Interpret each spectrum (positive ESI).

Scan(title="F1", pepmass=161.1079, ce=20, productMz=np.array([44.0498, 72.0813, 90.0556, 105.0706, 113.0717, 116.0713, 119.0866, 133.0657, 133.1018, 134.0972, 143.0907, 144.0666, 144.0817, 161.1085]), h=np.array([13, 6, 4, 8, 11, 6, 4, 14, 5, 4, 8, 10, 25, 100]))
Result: Ion formula C10H13N2+; adduct and structure open.

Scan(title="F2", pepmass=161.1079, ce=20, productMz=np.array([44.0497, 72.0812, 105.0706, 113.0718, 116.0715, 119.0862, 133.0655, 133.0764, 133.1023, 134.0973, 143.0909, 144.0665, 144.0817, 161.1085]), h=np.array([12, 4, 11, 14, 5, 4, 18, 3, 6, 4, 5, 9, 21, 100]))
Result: C10H13N2+; most likely C10H12N2 as [M+H]+. No structure assigned.

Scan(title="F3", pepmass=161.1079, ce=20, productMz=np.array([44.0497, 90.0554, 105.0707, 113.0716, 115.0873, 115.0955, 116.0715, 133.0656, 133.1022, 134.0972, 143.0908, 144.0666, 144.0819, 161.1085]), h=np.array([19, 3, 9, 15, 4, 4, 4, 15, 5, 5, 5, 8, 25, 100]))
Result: Ion formula C10H13N2+; adduct and structure open.

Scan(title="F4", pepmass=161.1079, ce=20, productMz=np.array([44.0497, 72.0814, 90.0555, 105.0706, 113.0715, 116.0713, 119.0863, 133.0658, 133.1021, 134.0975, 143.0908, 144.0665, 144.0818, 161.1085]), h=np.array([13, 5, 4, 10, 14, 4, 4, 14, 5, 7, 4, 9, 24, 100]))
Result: C10H13N2+; most likely C10H12N2 as [M+H]+. No structure assigned.

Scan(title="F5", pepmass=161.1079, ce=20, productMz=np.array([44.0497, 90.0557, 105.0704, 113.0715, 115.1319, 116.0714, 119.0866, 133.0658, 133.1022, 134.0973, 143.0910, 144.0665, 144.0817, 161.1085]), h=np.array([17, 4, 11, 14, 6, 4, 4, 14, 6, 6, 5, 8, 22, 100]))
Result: C10H13N2+; most likely C10H12N2 as [M+H]+. No structure assigned.

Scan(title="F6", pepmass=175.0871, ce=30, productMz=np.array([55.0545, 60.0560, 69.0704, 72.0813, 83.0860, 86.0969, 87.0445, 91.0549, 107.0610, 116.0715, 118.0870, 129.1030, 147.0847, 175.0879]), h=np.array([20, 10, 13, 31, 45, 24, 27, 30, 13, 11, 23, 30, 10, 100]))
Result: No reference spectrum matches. No formula scored well. Low-mass fragments fit 107.0610 C6H7N2+, 91.0549 C7H7+, 83.0860 C6H11+, 69.0704 C5H9+, 55.0545 C4H7+.

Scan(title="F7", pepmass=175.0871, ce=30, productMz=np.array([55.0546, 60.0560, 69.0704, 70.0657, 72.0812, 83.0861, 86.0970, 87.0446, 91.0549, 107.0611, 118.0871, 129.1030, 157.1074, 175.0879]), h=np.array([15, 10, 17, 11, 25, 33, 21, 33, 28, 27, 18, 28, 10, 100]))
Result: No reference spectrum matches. No formula scored well. Low-mass fragments fit 107.0611 C6H7N2+, 91.0549 C7H7+, 83.0861 C6H11+, 69.0704 C5H9+, 55.0546 C4H7+.

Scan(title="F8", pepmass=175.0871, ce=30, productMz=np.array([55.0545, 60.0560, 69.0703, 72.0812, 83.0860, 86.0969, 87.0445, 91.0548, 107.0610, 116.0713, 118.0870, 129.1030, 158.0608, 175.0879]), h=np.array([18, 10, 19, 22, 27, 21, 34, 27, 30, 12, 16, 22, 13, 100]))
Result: C10H11N2O+; most likely C10H10N2O as [M+H]+. No structure assigned.

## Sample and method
MS platform: Thermo Orbitrap Exploris 480
Extract: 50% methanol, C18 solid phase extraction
Clinical group: healthy control
Material: feces
Sample: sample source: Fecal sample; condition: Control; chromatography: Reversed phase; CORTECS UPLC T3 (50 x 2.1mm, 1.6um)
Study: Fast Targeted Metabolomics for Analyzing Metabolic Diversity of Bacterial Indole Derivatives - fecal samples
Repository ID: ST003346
